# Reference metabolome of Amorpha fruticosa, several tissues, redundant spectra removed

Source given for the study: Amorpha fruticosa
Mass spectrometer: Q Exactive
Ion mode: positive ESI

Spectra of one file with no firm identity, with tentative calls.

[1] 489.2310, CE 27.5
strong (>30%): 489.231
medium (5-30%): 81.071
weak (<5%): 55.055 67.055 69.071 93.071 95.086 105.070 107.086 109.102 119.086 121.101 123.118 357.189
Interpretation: Losses from the precursor: C5H8O4 to 357.189. By mass alone: 121.101 C9H13+, 109.102 C8H13+, 107.086 C8H11+, 105.070 C8H9+, 95.086 C7H11+.

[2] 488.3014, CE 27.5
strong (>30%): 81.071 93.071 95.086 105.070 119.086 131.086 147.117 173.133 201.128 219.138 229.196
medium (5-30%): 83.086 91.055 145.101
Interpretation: Assigned ions: 219.138 C14H19O2+, 173.133 C13H17+, 105.070 C8H9+, 95.086 C7H11+. Tentative composition C28H42NO6+.

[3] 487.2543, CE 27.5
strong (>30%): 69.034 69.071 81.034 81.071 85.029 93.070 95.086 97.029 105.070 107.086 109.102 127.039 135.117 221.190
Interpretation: Fragment formulas: 221.190 C15H25O+, 135.117 C10H15+, 93.070 C7H9+, 85.029 C4H5O2+, 81.071 C6H9+, 69.071 C5H9+. Tentative composition C24H39O10+.

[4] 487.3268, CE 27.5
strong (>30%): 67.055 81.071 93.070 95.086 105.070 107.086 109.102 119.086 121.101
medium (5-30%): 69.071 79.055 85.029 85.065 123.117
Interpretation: By mass alone: 119.086 C9H11+, 109.102 C8H13+, 107.086 C8H11+, 95.086 C7H11+, 93.070 C7H9+.

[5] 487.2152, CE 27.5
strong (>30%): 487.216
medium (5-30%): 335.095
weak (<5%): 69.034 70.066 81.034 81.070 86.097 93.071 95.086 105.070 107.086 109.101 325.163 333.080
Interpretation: Losses from the precursor: C6H10O5 to 325.163. By mass alone: 109.101 C8H13+, 105.070 C8H9+, 95.086 C7H11+, 81.070 C6H9+, 81.034 C5H5O+.

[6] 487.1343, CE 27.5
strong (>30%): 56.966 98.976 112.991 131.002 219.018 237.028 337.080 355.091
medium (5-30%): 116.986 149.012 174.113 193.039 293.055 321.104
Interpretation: Losses from the precursor: C5H8O4 to 355.091. By mass alone: 174.113 C8H16NO3+.

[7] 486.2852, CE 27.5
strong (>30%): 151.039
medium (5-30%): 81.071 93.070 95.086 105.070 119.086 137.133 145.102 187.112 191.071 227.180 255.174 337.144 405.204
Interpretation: Fragments: 151.039 C8H7O3+, 95.086 C7H11+, 81.071 C6H9+. Tentative composition C28H40NO6+.

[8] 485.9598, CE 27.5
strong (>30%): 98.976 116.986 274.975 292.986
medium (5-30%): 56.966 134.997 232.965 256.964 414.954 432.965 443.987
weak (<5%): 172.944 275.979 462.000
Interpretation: Reads as inorganic or metal-containing ion.

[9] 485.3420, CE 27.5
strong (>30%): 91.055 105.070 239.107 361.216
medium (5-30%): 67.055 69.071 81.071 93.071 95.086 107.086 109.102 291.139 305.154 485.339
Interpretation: By mass alone: 109.102 C8H13+, 107.086 C8H11+, 105.070 C8H9+.

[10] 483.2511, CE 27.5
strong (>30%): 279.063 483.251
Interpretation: Formula candidates: C25H40O7P+, score 0.84; C30H36NaO4+, score 0.13. Top candidate: [M+H]+ of C25H39O7P.

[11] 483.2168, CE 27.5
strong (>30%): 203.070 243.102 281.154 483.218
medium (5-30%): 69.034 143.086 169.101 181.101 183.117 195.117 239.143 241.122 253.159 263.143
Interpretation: Probably not a sample metabolite as such: calcium adduct ion, CaC17H39N4O7S+.

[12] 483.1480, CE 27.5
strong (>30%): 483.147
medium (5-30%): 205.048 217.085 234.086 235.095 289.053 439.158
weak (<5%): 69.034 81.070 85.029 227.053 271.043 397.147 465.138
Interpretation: Losses from the precursor: CO2 to 439.158, C3H2O3 to 397.147. By mass alone: 81.070 C6H9+.

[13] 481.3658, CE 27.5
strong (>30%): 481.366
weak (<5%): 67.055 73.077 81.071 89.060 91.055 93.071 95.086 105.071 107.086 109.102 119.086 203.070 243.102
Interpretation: By mass alone: 119.086 C9H11+, 107.086 C8H11+.

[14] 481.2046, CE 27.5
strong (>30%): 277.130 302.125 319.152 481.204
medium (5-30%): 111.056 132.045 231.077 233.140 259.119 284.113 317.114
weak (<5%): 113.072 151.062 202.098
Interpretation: Formula candidates: C20H29N6O8+, score 0.26. Losses from the precursor: C6H10O5 to 319.152. By mass alone: 111.056 C5H7N2O+.

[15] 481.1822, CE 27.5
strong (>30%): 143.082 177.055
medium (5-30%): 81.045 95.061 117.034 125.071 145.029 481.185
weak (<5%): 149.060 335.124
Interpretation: By mass alone: 143.082 C6H11N2O2+, 125.071 C6H9N2O+.

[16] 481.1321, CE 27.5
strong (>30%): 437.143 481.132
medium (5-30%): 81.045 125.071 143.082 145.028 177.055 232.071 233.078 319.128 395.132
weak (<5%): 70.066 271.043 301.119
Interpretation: Losses from the precursor: CO2 to 437.143, C3H2O3 to 395.132. By mass alone: 143.082 C6H11N2O2+, 125.071 C6H9N2O+.

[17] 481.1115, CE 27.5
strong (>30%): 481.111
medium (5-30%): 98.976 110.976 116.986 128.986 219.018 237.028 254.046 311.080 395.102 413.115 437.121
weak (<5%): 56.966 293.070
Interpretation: Losses from the precursor: CO2 to 437.121.

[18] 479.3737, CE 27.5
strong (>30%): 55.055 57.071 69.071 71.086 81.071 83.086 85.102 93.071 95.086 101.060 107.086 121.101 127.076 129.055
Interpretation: By mass alone: 129.055 C6H9O3+, 127.076 C7H11O2+, 121.101 C9H13+, 107.086 C8H11+, 95.086 C7H11+.

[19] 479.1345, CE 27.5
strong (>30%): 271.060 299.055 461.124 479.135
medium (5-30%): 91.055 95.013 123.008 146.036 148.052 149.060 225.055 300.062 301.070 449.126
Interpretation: Fragment formulas: 461.124 C26H21O8+, 299.055 C16H11O6+, 271.060 C15H11O5+. Likely formula C26H22O9 ([M+H]+, ion C26H23O9+).
Possible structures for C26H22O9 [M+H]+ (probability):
COc1ccc(-c2coc3c4c(ccc3c2=O)OC(C(O)c2ccc(O)c(OC)c2)CO4)cc1O: 0.04
COc1cc(C2Oc3cc(-c4cc(=O)c5c(O)cccc5o4)cc(OC)c3OC2CO)ccc1O: 0.03
COc1cc(C2Oc3c(OC)cc(-c4cc(=O)c5c(O)cccc5o4)cc3OC2CO)ccc1O: 0.03
none of these: 0.90

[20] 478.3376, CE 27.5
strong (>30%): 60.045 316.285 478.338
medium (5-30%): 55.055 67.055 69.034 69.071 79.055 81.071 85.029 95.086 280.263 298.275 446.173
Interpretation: Fragments: 316.285 C18H38NO3+, 95.086 C7H11+, 85.029 C4H5O2+, 81.071 C6H9+, 67.055 C5H7+, 60.045 C2H6NO+. Likely formula C24H47NO8 ([M+H]+, ion C24H48NO8+).

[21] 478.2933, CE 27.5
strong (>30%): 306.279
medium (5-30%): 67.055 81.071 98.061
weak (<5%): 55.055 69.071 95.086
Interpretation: Fragment formulas: 306.279 C20H36NO+, 98.061 C5H8NO+, 81.071 C6H9+, 67.055 C5H7+. [M+H]+ of C23H44NO7P; probably GP-NAE 18:2, CCCCCC=CCC=CCCCCCCCC(=O)NCCOP(=O)(O)OCC(O)CO or a near isomer.
Possible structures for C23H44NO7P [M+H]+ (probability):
GP-NAE 18:2, CCCCCC=CCC=CCCCCCCCC(=O)NCCOP(=O)(O)OCC(O)CO: 0.74
none of these: 0.26

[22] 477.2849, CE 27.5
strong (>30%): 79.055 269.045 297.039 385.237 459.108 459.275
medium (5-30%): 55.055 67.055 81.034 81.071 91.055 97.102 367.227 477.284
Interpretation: Tentative composition C27H41O7+.

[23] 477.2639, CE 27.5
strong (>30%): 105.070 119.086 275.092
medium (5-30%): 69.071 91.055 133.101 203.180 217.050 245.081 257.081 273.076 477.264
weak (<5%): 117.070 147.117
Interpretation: Formula candidates: C30H37O5+, score 0.79. Under C30H37O5+: assigned ions: 275.092 C15H15O5+, 119.086 C9H11+, 105.070 C8H9+.

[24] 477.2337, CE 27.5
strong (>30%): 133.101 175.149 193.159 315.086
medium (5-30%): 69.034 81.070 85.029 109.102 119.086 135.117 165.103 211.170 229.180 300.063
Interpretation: By mass alone: 165.103 C9H13N2O+, 135.117 C10H15+, 133.101 C10H13+, 119.086 C9H11+, 109.102 C8H13+.

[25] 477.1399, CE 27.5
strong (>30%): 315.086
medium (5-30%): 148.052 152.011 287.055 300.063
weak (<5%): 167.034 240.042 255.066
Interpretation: Assigned ions: 315.086 C17H15O6+, 287.055 C15H11O6+, 167.034 C8H7O4+. [M+H]+ of C23H24O11; a weak lead is COc1ccc(-c2coc3cc(OC4OC(CO)C(O)C(O)C4O)c(OC)cc3c2=O)cc1O or something close to it.

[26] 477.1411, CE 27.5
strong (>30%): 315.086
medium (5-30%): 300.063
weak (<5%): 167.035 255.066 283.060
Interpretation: [M+H]+ of C23H24O11; a weak lead is COc1ccc(-c2coc3cc(OC4OC(CO)C(O)C(O)C4O)c(OC)cc3c2=O)cc1O or something close to it. Likely class: Isoflavonoids.

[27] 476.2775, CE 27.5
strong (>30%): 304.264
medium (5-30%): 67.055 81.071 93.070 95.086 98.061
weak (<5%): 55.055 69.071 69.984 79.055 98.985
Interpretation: Assigned ions: 304.264 C20H34NO+, 98.061 C5H8NO+, 95.086 C7H11+, 93.070 C7H9+, 81.071 C6H9+, 67.055 C5H7+. [M+H]+ of C23H42NO7P; probably GP-NAE 18:3, CCC=CCC=CCC=CCCCCCCCC(=O)NCCOP(=O)(O)OCC(O)CO or a near isomer.
Possible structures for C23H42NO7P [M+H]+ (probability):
GP-NAE 18:3, CCC=CCC=CCC=CCCCCCCCC(=O)NCCOP(=O)(O)OCC(O)CO: 0.71
none of these: 0.29

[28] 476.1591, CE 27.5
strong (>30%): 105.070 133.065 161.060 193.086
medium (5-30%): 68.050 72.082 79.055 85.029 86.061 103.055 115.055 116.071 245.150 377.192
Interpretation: Tentative composition C20H30NO10S+.

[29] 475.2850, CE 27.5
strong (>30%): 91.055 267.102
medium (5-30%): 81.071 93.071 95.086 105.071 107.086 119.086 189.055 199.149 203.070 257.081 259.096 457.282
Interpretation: By mass alone: 119.086 C9H11+, 107.086 C8H11+, 95.086 C7H11+.
